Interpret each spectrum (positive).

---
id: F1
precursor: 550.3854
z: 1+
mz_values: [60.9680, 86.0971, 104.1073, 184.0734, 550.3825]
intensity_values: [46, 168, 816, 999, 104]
annotation: [null, "C5H12N+", "C5H14NO+", "C5H15NO4P+", "precursor"]
Assignment: Likely formula C28H56NO7P ([M+H]+, ion C28H57NO7P+). Confidence 0.82. RT 421 s.

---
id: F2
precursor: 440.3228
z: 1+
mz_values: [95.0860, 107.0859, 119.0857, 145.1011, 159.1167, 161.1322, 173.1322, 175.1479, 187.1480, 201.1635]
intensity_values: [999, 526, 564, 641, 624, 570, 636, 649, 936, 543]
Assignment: The ion is C29H43O3+. The selected precursor is its M+1 isotope peak. Confidence 0.95. RT 299 s.

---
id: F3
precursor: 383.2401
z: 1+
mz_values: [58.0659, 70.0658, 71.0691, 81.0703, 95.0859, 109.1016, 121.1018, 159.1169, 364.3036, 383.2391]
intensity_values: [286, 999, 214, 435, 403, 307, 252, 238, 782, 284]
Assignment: Fragments with one fitting formula: 159.1169 C12H15+, 121.1018 C9H13+, 109.1016 C8H13+, 95.0859 C7H11+, 81.0703 C6H9+, 70.0658 C4H8N+. Possible markers: 70.0658 (proline immonium). RT 271 s.

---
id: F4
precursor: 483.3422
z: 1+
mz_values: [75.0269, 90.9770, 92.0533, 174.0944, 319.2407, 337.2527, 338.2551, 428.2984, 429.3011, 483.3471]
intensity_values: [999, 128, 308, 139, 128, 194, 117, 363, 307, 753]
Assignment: Unknown. RT 307 s.

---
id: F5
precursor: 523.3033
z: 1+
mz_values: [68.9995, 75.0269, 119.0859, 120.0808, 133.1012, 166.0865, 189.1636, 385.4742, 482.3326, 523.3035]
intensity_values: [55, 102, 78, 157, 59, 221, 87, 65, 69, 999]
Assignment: Fragments with one fitting formula: 133.1012 C10H13+, 120.0808 C8H10N+, 119.0859 C9H11+. Possible markers: 120.0808 (phenylalanine immonium). RT 323 s.

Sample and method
Organism: Rattus norvegicus
MS platform: Q Exactive
Preparation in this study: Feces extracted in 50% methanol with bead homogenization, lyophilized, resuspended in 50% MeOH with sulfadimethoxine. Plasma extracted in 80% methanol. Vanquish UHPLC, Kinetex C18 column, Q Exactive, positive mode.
Sample: time: time point 1; method: C18 reverse phase, positive mode, Q Exactive; extract: methanol-water methanol-water (1:1); strain: Sprague Dawley; treatment: control diet; material: feces; latitude and longitude as deposited: 42.06 N, 87.67 W
Data set: ONR Primary - Stool and Plasma
